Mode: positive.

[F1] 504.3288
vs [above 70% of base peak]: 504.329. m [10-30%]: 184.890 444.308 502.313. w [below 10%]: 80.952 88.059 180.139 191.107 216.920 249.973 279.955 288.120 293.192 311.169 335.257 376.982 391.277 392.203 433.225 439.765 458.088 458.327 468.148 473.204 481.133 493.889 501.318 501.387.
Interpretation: Precursor loses CH2O2 to 458.327, C2H4O2 to 444.308. tR 612 s.

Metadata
Acquired on: maXis
Method: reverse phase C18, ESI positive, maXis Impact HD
Run type: blank
Dataset: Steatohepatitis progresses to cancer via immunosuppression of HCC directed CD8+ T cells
